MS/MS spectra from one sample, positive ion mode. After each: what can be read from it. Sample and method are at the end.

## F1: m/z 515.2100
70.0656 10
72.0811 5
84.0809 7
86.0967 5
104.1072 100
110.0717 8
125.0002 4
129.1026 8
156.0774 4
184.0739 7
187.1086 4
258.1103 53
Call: Ion formula probably C20H31N6O10+. Another ion of the same compound would help confirm this. Retention 18 s.
Peaks:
70.0656: C4H8N+
72.0811: C4H10N+
84.0809: C5H10N+
86.0967: C5H12N+
104.1072: C5H14NO+
110.0717: C5H8N3+
187.1086: C8H15N2O3+
258.1103: C12H18O6+•

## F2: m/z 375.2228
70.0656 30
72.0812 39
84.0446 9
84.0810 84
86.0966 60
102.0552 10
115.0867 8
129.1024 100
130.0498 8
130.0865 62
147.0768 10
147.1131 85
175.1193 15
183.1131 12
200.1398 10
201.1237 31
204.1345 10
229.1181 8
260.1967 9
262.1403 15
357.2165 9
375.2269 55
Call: Low-mass fragments fit 147.1131 C6H15N2O2+, 147.0768 C5H11N2O3+, 130.0865 C6H12NO2+, 130.0498 C5H8NO3+, 115.0867 C5H11N2O+, 102.0552 C4H8NO2+, 86.0966 C5H12N+, 84.0810 C5H10N+, 84.0446 C4H6NO+, 72.0812 C4H10N+, 70.0656 C4H8N+. Commonly read as 86.0966 (leucine or isoleucine immonium), 84.0810 (lysine or pipecolate immonium), 70.0656 (proline immonium), though other structures fit. Retention 17 s.

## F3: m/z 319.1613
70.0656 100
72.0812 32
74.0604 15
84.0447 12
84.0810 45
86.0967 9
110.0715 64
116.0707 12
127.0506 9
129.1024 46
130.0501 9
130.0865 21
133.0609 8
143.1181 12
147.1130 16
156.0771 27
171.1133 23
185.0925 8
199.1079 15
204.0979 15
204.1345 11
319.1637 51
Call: Tentative formulas, best first: C12H23N4O6+, score 0.39. Low-mass fragments fit 171.1133 C8H15N2O2+, 156.0771 C6H10N3O2+, 147.1130 C6H15N2O2+, 143.1181 C7H15N2O+, 130.0865 C6H12NO2+, 130.0501 C5H8NO3+, 127.0506 C5H7N2O2+, 116.0707 C5H10NO2+, 110.0715 C5H8N3+, 86.0967 C5H12N+, 84.0810 C5H10N+, 84.0447 C4H6NO+, 74.0604 C3H8NO+, 72.0812 C4H10N+, 70.0656 C4H8N+. Commonly read as 110.0715 (histidine immonium), 84.0810 (lysine or pipecolate immonium), 70.0656 (proline immonium), though other structures fit. Retention 18 s.

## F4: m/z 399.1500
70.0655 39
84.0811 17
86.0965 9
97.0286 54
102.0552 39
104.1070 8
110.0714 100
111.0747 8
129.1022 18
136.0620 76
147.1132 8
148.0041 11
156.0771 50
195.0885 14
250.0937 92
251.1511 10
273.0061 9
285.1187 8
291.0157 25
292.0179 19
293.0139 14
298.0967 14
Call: Low-mass fragments fit 156.0771 C6H10N3O2+, 147.1132 C6H15N2O2+, 136.0620 C5H6N5+, 110.0714 C5H8N3+, 104.1070 C5H14NO+, 102.0552 C4H8NO2+, 97.0286 C5H5O2+, 86.0965 C5H12N+, 84.0811 C5H10N+, 70.0655 C4H8N+. Commonly read as 136.0620 (protonated adenine), 110.0714 (histidine immonium), 84.0811 (lysine or pipecolate immonium), though other structures fit. Retention 18 s.

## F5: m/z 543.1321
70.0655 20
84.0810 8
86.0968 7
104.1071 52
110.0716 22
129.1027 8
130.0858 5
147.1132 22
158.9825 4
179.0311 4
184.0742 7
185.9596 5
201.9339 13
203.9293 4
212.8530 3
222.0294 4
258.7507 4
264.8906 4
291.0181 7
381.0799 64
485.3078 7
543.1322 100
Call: Precursor loses C6H10O5 to 381.0799. Low-mass fragments fit 147.1132 C6H15N2O2+, 110.0716 C5H8N3+, 104.1071 C5H14NO+, 86.0968 C5H12N+, 84.0810 C5H10N+, 70.0655 C4H8N+. Commonly read as 110.0716 (histidine immonium), 104.1071 (choline), 70.0655 (proline immonium), though other structures fit. Retention 16 s.

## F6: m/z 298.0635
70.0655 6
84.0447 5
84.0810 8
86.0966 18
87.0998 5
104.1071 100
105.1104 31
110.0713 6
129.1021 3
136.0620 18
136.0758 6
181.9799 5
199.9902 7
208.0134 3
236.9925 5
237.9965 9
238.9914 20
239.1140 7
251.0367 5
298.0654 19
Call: Low-mass fragments fit 110.0713 C5H8N3+, 86.0966 C5H12N+, 84.0810 C5H10N+, 70.0655 C4H8N+. Commonly read as 86.0966 (leucine or isoleucine immonium), though other structures fit. Retention 17 s.

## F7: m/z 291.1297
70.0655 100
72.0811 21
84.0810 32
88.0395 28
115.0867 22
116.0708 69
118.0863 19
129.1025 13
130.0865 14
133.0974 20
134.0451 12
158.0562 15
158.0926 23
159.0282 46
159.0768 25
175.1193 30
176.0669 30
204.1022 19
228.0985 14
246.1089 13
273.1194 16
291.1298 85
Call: [M+H]+ of C10H18N4O6; best candidate, uncertain: Argininosuccinic acid, N=C(NCCCC(N)C(=O)O)NC(CC(=O)O)C(=O)O. Likely class: Carboxylic acids and derivatives. Retention 18 s.
Candidates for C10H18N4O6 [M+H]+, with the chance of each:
Argininosuccinic acid, N=C(NCCCC(N)C(=O)O)NC(CC(=O)O)C(=O)O 71%
not listed 29%
Peaks:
70.0655: C4H8N+
72.0811: C4H10N+
84.0810: C5H10N+
88.0395: C3H6NO2+
115.0867: C5H11N2O+ (C5H8N2O5 lost)
116.0708: C5H10NO2+ (C5H9N3O4 lost)
118.0863: C5H12NO2+ (C5H7N3O4 lost)
130.0865: C6H12NO2+ (C4H7N3O4 lost)
133.0974: C5H13N2O2+ (C5H6N2O4 lost)
134.0451: C4H8NO4+ (C6H11N3O2 lost)
158.0562: C5H8N3O3+ (C5H11NO3 lost)
158.0926: C6H12N3O2+ (C4H7NO4 lost)
159.0282: C6H7O5+ (C4H12N4O lost)
159.0768: C6H11N2O3+ (C4H8N2O3 lost)
175.1193: C6H15N4O2+ (C4H4O4 lost)
176.0669: C5H10N3O4+ (C5H9NO2 lost)
228.0985: C9H14N3O4+ (CH5NO2 lost)
246.1089: C9H16N3O5+ (CH3NO lost)
273.1194: C10H17N4O5+ (H2O lost)
291.1298: C10H19N4O6+ precursor

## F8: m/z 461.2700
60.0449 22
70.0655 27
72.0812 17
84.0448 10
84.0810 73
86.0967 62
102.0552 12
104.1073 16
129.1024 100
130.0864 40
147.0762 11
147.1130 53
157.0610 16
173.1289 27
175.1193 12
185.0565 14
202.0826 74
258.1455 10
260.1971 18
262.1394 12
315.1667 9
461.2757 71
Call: Low-mass fragments fit 173.1289 C8H17N2O2+, 157.0610 C6H9N2O3+, 147.1130 C6H15N2O2+, 147.0762 C5H11N2O3+, 130.0864 C6H12NO2+, 104.1073 C5H14NO+, 102.0552 C4H8NO2+, 86.0967 C5H12N+, 84.0810 C5H10N+, 84.0448 C4H6NO+, 72.0812 C4H10N+, 70.0655 C4H8N+, 60.0449 C2H6NO+. Commonly read as 104.1073 (choline), 84.0810 (lysine or pipecolate immonium), 70.0655 (proline immonium), though other structures fit. Retention 18 s.

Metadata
Source: Mus musculus
Instrument: Q Exactive
Method: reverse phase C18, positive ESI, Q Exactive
Extract: methanol-water (1:1)
Project: ABX 3D Mouse Plates 1-16
Repository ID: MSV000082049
